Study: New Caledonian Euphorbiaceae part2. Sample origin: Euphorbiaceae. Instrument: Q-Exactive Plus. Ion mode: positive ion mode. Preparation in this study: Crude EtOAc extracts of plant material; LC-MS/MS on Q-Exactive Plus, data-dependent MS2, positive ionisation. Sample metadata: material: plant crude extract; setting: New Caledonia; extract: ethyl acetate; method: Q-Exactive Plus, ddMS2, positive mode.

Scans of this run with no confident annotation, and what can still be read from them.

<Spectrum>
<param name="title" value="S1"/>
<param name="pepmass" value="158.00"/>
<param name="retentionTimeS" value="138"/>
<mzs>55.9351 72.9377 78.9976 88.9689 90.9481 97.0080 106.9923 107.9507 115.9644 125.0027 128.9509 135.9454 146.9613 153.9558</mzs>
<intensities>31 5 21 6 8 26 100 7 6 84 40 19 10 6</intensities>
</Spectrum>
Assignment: Likely inorganic or metal-containing ion.

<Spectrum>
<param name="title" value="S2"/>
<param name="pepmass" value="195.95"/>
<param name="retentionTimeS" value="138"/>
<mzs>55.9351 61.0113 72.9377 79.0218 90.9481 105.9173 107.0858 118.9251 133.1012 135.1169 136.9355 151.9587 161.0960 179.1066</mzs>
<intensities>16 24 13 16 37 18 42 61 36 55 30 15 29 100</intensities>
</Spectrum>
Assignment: Probably not a sample metabolite as such: iron adduct ion, FeC4H4N4S+. A better scan would help confirm this.

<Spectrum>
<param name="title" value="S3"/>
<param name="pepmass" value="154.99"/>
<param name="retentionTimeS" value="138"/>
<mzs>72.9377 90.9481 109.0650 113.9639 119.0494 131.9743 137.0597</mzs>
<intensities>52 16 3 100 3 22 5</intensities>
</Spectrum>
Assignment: Likely inorganic or metal-containing ion.

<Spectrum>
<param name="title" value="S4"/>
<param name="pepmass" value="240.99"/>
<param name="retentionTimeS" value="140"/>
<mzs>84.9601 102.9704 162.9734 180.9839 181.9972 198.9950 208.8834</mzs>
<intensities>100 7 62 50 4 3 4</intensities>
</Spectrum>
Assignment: Likely inorganic or metal-containing ion.

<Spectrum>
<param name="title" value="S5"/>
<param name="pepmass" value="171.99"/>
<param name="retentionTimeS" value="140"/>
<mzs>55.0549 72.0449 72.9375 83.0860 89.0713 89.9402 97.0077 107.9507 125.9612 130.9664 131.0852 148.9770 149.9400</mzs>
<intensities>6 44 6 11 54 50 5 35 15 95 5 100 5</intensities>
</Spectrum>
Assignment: Likely inorganic or metal-containing ion.

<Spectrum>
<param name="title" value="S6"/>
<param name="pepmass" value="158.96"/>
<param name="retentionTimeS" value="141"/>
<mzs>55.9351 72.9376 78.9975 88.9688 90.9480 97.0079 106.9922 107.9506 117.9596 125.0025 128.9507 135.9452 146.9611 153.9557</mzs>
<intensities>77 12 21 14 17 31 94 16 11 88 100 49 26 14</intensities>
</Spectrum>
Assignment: Likely inorganic or metal-containing ion.

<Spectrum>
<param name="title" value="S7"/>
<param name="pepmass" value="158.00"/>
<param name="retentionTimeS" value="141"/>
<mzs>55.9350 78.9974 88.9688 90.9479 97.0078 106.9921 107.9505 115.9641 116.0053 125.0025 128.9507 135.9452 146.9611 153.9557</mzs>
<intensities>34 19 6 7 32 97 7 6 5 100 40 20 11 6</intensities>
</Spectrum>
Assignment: Likely inorganic or metal-containing ion.

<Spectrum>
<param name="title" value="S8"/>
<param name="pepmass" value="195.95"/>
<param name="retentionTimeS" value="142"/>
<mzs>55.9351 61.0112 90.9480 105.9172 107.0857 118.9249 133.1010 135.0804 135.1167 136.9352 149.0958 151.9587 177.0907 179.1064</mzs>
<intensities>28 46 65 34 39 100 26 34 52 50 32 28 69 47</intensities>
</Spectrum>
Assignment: Probably not a sample metabolite as such: iron adduct ion, FeC4H4N4S+. A better scan would help confirm this.

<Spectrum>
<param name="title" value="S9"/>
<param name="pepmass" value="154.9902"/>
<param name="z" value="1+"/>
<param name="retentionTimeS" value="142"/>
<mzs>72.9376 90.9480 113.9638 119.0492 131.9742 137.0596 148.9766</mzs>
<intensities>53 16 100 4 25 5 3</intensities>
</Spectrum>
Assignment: Likely inorganic or metal-containing ion.

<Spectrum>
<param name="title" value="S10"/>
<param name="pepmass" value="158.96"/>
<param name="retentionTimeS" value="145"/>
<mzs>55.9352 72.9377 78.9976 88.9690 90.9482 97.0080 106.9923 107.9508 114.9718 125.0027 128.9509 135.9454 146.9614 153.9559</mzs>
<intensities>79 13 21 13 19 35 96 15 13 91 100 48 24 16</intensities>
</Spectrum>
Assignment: Likely inorganic or metal-containing ion.

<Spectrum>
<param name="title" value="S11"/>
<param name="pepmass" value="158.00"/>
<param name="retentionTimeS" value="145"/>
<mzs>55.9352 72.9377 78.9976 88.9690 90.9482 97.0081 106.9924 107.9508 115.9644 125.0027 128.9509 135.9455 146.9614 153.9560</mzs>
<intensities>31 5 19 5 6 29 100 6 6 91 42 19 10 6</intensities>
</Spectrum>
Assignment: Likely inorganic or metal-containing ion.

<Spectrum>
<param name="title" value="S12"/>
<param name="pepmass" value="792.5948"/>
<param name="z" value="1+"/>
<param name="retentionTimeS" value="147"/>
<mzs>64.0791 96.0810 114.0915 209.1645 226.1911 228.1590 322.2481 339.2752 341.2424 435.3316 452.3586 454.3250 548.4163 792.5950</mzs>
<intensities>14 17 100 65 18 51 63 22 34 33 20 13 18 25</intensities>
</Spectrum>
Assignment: Low-mass fragments fit 114.0915 C6H12NO+, 96.0810 C6H10N+.

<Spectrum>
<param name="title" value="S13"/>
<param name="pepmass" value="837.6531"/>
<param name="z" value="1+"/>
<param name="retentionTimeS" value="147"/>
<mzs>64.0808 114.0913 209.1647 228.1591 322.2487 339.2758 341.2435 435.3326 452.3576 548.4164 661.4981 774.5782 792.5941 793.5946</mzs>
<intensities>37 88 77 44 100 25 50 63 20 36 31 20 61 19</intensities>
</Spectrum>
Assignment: Low-mass fragments fit 114.0913 C6H12NO+.

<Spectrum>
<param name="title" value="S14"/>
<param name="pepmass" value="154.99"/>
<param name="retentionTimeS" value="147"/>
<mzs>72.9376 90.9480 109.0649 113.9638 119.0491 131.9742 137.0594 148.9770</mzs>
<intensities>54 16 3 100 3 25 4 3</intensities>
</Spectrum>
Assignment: Likely inorganic or metal-containing ion.

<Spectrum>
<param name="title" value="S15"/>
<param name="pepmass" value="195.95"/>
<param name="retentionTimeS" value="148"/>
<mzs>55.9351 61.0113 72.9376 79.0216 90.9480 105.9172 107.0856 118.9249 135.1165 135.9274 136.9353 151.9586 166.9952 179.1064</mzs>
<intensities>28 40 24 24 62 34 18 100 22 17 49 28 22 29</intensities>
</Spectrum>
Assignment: Likely inorganic or metal-containing ion.
